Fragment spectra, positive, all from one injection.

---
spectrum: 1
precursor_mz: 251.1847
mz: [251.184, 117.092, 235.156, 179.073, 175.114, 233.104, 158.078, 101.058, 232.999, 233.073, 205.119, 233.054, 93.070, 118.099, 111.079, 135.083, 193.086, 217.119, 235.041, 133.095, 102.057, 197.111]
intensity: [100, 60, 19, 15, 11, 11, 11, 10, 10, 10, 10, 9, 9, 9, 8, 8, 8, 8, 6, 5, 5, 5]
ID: Ion formula probably C12H27O5+. A better scan would help confirm this. tR 1.3 min.

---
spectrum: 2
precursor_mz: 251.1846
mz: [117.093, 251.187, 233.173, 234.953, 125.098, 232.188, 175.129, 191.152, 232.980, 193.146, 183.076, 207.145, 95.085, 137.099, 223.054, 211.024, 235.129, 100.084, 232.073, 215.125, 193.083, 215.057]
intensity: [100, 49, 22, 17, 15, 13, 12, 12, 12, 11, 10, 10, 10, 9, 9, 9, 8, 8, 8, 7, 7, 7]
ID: Ion formula probably C12H27O5+. A better scan would help confirm this. Some main peaks are unassigned, so the spectrum may be mixed. tR 1.3 min.

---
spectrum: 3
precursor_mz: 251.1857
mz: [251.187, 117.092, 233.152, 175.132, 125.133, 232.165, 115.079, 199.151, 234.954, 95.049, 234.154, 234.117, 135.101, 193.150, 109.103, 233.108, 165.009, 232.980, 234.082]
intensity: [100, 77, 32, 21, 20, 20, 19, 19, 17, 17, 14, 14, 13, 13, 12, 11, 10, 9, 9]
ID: Ion formula probably C12H27O5+. A better scan would help confirm this. tR 1.6 min.

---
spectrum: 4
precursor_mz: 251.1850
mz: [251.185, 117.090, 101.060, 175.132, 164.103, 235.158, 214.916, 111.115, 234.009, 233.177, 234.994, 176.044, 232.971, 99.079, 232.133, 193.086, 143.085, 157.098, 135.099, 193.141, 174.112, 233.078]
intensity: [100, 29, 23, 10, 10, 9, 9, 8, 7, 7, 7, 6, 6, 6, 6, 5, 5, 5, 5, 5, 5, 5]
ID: Ion formula probably C12H27O5+. tR 1.5 min.

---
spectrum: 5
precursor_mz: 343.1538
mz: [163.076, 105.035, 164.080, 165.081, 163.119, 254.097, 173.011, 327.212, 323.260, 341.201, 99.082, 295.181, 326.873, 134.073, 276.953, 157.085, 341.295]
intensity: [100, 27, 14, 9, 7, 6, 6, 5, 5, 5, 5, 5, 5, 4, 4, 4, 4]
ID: [M+H]+ of C20H22O5; a weak lead is Di(propylene glycol) dibenzoate, CC(COCC(C)OC(=O)c1ccccc1)OC(=O)c1ccccc1 or something close to it. A better scan would help confirm this. tR 1.5 min.
Fragment ions: 157.085 C8H13O3+; 163.076 C10H11O2+
Ranked candidates for C20H22O5 [M+H]+: Di(propylene glycol) dibenzoate, CC(COCC(C)OC(=O)c1ccccc1)OC(=O)c1ccccc1 (0.39); 3-(3-benzoyloxypropoxy)propyl benzoate, O=C(OCCCOCCCOC(=O)c1ccccc1)c1ccccc1 (0.10); 2-(2-benzoyloxypropoxy)propyl benzoate, CC(COC(=O)c1ccccc1)OCC(C)OC(=O)c1ccccc1 (0.08); not listed (0.43)

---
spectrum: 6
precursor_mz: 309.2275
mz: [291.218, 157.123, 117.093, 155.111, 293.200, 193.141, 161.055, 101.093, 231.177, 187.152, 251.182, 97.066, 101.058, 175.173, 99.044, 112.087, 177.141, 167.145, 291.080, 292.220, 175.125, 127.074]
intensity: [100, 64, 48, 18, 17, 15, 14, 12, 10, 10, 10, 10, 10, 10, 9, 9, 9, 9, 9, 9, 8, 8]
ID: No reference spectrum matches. No confident formula. Losses from the precursor: H2O to 291.218. tR 1.3 min.

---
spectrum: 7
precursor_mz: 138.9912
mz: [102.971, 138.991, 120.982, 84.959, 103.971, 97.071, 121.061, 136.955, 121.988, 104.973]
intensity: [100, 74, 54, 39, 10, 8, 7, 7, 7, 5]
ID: Likely calcium adduct ion: CaCH7O5+. tR 1.3 min.

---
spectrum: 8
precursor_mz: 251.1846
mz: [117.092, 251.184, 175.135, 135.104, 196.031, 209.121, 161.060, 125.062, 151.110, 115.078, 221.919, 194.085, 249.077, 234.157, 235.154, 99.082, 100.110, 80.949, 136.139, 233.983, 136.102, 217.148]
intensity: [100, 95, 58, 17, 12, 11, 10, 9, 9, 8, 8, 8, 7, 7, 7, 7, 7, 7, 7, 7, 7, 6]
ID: Ion formula probably C12H27O5+. A better scan would help confirm this. tR 1.5 min.

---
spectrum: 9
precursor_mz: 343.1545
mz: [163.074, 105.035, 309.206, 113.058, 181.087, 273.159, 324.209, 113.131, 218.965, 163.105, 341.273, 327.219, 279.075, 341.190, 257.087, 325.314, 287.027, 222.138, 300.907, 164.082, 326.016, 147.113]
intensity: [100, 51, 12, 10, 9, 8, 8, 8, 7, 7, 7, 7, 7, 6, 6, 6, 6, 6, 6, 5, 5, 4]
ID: [M+H]+ of C20H22O5; probably Di(propylene glycol) dibenzoate, CC(COCC(C)OC(=O)c1ccccc1)OC(=O)c1ccccc1 or a near isomer. Class: Benzene and substituted derivatives. tR 1.6 min.
Fragment ions: 113.058 C6H9O2+; 163.074 C10H11O2+; 181.087 C10H13O3+
Ranked candidates for C20H22O5 [M+H]+: Di(propylene glycol) dibenzoate, CC(COCC(C)OC(=O)c1ccccc1)OC(=O)c1ccccc1 (0.43); 3-(3-benzoyloxypropoxy)propyl benzoate, O=C(OCCCOCCCOC(=O)c1ccccc1)c1ccccc1 (0.11); 2-(2-benzoyloxypropoxy)propyl benzoate, CC(COC(=O)c1ccccc1)OCC(C)OC(=O)c1ccccc1 (0.09); not listed (0.37)

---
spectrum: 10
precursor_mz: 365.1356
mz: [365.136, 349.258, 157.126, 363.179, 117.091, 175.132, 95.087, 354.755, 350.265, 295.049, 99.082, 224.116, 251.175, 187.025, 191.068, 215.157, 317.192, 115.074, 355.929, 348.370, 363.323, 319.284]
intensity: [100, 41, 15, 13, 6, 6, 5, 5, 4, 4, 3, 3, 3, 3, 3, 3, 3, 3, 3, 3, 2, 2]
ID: Composition C20H22NaO5+; not identified further. This ion alone may not settle the call. tR 1.7 min.

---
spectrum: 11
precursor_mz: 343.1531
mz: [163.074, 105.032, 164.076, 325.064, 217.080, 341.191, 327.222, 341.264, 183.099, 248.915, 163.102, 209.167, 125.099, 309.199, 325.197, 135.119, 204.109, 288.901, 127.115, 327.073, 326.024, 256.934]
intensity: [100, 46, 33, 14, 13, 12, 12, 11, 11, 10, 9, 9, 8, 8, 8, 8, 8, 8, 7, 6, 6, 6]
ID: Composition C20H23O5+; not identified further. Some main peaks are unassigned, so the spectrum may be mixed. tR 1.6 min.

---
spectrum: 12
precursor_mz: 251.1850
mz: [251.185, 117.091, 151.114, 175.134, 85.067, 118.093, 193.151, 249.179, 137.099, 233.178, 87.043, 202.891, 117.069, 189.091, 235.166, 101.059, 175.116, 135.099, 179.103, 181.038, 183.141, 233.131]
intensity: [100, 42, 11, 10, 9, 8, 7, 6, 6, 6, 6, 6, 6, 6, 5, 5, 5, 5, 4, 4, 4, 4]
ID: C12H27O5+; most likely C12H26O5 as [M+H]+. No structure assigned. tR 1.4 min.

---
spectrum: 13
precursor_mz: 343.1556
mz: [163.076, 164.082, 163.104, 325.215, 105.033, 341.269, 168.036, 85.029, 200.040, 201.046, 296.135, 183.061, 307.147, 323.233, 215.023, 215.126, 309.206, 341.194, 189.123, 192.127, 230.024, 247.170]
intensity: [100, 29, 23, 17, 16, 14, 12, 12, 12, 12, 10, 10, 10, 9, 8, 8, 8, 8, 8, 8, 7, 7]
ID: [M+H]+ of C20H22O5; a weak lead is Di(propylene glycol) dibenzoate, CC(COCC(C)OC(=O)c1ccccc1)OC(=O)c1ccccc1 or something close to it. tR 1.4 min.
Fragment ions: 85.029 C4H5O2+; 105.033 C7H5O+; 163.076 C10H11O2+
Ranked candidates for C20H22O5 [M+H]+: Di(propylene glycol) dibenzoate, CC(COCC(C)OC(=O)c1ccccc1)OC(=O)c1ccccc1 (0.34); not listed (0.66)

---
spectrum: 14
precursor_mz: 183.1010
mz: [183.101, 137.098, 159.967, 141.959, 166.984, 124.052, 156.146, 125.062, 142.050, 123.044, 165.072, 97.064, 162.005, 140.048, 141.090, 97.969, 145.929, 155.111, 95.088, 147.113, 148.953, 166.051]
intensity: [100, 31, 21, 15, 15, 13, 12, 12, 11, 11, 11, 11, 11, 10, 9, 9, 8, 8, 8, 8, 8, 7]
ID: Ion formula probably C10H15O3+. tR 1.7 min.

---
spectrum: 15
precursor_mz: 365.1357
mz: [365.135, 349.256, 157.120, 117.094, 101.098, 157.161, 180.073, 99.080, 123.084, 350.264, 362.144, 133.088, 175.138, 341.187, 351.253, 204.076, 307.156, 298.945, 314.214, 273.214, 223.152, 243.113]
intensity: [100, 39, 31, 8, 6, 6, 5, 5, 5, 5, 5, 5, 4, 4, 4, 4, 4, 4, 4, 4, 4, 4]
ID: Composition C20H22NaO5+; not identified further. This ion alone may not settle the call. tR 1.3 min.

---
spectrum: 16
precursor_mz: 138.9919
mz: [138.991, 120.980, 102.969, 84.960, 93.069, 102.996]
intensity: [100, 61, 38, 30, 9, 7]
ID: Likely calcium adduct ion: CaCH7O5+. tR 1.3 min.

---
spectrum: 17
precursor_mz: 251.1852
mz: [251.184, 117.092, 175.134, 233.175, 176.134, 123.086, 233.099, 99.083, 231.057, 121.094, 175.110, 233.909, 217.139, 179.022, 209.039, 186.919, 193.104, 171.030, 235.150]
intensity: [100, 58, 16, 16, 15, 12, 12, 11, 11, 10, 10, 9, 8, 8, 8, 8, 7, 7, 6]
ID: Ion formula probably C12H27O5+. tR 1.6 min.

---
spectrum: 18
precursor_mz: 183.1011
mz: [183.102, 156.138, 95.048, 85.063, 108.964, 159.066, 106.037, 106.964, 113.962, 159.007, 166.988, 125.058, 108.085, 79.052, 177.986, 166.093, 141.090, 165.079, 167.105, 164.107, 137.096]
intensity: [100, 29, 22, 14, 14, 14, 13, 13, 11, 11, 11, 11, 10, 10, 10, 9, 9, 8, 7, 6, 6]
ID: C10H15O3+; most likely C10H14O3 as [M+H]+. No structure assigned. tR 1.7 min.

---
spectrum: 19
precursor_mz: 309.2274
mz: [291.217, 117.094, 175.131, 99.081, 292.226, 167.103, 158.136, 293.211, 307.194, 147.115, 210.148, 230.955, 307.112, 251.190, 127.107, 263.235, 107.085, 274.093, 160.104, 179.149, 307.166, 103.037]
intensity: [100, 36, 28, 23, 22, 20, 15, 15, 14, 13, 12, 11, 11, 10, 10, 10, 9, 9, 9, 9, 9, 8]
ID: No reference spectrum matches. No confident formula. Losses from the precursor: H2O to 291.217. Fragments with one fitting formula: 107.085 C8H11+. tR 1.3 min.

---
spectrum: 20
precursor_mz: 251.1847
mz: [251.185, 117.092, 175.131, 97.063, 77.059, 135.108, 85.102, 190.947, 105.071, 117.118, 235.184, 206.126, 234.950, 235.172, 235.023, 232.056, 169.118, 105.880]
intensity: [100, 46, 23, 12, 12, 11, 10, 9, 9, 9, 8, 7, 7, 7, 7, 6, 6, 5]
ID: Ion formula probably C12H27O5+. A better scan would help confirm this. tR 1.3 min.

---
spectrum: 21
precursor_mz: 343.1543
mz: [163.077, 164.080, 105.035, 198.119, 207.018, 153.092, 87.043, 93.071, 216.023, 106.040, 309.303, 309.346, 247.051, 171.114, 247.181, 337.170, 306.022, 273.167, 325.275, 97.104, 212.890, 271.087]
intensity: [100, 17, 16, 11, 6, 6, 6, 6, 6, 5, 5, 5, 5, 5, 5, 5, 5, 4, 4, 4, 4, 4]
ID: Composition C20H23O5+; not identified further. A better scan would help confirm this. tR 1.5 min.

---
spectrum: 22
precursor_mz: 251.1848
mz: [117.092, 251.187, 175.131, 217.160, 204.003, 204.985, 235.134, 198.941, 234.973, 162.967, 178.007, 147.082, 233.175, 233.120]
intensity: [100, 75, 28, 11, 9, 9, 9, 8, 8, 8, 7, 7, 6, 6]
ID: C12H27O5+; most likely C12H26O5 as [M+H]+. No structure assigned. A better scan would help confirm this. tR 1.5 min.
Fragment ions: 117.092 C6H13O2+; 233.175 C12H25O4+ loss of H2O; 251.187 C12H27O5+ (precursor)

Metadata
Instrument: maXis
Run type: blank
Project: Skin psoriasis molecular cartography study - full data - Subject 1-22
